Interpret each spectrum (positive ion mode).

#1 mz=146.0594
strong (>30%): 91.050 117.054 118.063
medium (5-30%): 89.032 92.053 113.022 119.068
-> Tentative composition C9H8NO+. This scan alone may not settle the call. Some main peaks are unassigned, so the spectrum may be mixed. tR 590 s.

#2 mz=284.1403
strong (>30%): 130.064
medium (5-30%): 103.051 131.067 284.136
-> [M+H]+ of C16H17N3O2; probably cyclo(L-Trp-L-Pro), O=C1NC(Cc2c[nH]c3ccccc23)C(=O)N2CCCC12 or a near isomer. This scan alone may not settle the call. Estimated probability 0.70. tR 560 s.
Annotated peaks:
103.051 = C3H7N2O2+ (C13H11N lost)
130.064 = C9H8N+ (C7H10N2O2 lost)
284.136 = C16H18N3O2+ precursor
Chance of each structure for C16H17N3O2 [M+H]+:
0.70 cyclo(L-Trp-L-Pro), O=C1NC(Cc2c[nH]c3ccccc23)C(=O)N2CCCC12
0.30 other

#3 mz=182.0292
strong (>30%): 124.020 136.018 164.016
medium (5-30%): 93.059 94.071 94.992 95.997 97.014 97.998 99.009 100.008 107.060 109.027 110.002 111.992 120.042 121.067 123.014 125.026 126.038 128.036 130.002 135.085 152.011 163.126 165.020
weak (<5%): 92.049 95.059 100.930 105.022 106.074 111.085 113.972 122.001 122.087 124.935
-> Mass differences fit H2O to 164.016. No confident formula. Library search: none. tR 513 s.

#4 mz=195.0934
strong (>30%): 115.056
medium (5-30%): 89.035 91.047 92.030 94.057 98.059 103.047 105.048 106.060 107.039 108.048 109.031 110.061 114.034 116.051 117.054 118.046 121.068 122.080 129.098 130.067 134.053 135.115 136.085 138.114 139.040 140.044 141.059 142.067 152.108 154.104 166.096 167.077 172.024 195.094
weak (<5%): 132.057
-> No confident formula. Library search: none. tR 432 s.

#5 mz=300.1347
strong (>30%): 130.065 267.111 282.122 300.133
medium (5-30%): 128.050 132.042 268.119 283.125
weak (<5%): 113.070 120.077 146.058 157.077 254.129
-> Ion C16H18N3O3+, likely [M+H]+ of C16H17N3O3; structure open. tR 518 s.

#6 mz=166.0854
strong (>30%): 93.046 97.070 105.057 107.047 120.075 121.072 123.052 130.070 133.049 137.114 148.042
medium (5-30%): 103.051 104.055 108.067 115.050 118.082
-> Tentative composition C9H12NO2+. This scan alone may not settle the call. Some main peaks are unassigned, so the spectrum may be mixed. tR 481 s.

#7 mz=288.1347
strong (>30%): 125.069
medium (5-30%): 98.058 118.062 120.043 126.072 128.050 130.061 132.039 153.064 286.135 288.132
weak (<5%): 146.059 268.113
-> Tentative composition C15H18N3O3+. This scan alone may not settle the call. Some main peaks are unassigned, so the spectrum may be mixed. tR 504 s.

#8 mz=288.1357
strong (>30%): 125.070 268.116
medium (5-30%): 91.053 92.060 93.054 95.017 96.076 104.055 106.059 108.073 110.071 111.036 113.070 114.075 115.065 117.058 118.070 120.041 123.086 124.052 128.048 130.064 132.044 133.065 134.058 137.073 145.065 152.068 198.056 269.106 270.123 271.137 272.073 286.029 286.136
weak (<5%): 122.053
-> Tentative composition C15H18N3O3+. This scan alone may not settle the call. Estimated probability 0.55. tR 492 s.
Annotated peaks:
93.054 = C3H9O3+ (C12H9N3 lost)
110.071 = C5H8N3+ (C10H10O3 lost)
113.070 = C5H9N2O+ (C10H9NO2 lost)
117.058 = C8H7N+•
125.070 = C6H9N2O+ (C9H9NO2 lost)
128.048 = C9H6N+ (C6H12N2O3 lost)
130.064 = C9H8N+ (C6H10N2O3 lost)
132.044 = C8H6NO+ (C7H12N2O2 lost)
133.065 = C9H9O+ (C6H9N3O2 lost)
145.065 = C10H9O+ (C5H9N3O2 lost)

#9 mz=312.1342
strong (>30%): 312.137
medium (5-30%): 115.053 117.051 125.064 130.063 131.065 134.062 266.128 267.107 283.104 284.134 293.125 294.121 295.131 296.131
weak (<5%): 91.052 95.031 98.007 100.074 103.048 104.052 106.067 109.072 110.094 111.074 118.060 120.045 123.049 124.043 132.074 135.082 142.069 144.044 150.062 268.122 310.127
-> Mass differences fit H2O to 294.121, CH2O2 to 266.128. No confident formula. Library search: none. tR 470 s.

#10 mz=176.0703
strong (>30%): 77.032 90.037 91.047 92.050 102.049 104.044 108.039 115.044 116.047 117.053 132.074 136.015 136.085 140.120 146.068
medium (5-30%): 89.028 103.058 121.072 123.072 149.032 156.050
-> Mass differences fit C2H4O2 to 116.047. Small ions: 92.050 C6H6N+. No confident formula. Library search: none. tR 514 s.

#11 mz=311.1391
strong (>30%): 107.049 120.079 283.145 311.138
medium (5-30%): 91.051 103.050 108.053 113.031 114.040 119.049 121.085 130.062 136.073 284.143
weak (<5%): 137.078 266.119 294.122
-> Composition C18H19N2O3+; not identified further. This scan alone may not settle the call. tR 530 s.

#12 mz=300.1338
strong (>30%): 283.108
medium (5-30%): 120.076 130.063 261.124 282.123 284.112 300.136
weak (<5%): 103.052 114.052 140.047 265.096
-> Ion C16H18N3O3+, likely [M+H]+ of C16H17N3O3; structure open. This scan alone may not settle the call. Estimated probability 0.81. tR 434 s.
Annotated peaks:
120.076 = C3H10N3O2+ (C13H8O lost)
265.096 = C16H13N2O2+ (H2O + NH3 lost)
282.123 = C16H16N3O2+ (H2O lost)
283.108 = C16H15N2O3+ (NH3 lost)
300.136 = C16H18N3O3+ precursor
Chance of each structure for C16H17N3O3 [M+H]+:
0.39 O=C1C2CC3(O)c4ccccc4NC3N2C(=O)C2CCCN12
0.61 other

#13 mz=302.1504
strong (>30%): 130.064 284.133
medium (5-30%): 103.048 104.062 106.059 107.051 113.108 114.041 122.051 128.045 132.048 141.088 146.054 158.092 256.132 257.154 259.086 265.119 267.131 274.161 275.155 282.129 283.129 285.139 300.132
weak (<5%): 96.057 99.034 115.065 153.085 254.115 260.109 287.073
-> Tentative composition C16H20N3O3+. Some main peaks are unassigned, so the spectrum may be mixed. tR 553 s.

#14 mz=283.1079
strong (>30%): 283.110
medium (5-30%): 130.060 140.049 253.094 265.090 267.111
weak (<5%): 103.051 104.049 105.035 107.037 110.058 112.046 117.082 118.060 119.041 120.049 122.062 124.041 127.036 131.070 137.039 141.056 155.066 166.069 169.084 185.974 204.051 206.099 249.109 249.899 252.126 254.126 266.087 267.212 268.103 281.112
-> Small ions: 140.049 C10H6N+, 131.070 C6H11O3+, 104.049 C7H6N+. No confident formula. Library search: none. tR 458 s.

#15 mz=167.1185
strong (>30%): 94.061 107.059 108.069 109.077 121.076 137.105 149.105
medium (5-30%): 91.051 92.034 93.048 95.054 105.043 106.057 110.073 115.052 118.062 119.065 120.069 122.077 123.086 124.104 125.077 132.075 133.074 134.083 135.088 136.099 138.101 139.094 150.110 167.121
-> Tentative composition C9H15N2O+. This scan alone may not settle the call. tR 444 s.

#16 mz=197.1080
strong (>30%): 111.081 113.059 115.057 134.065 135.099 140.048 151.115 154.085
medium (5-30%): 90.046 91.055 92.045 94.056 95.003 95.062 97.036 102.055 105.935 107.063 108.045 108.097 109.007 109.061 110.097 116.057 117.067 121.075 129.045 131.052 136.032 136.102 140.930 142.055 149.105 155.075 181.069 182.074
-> Composition C13H13N2+; not identified further. This scan alone may not settle the call. Some main peaks are unassigned, so the spectrum may be mixed. tR 478 s.

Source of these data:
Organism or sample type: Microbacteriaceae
Mass spectrometer: micrOTOF-Q II
Insecticidal activity class: C
Extract: ethyl acetate
Material: bacterial culture extract
Method: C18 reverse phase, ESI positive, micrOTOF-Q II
Medium: A1 liquid medium
Setting: marine, Antarctica
Title: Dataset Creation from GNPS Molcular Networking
Tags: Marine, Bacteria
Accession: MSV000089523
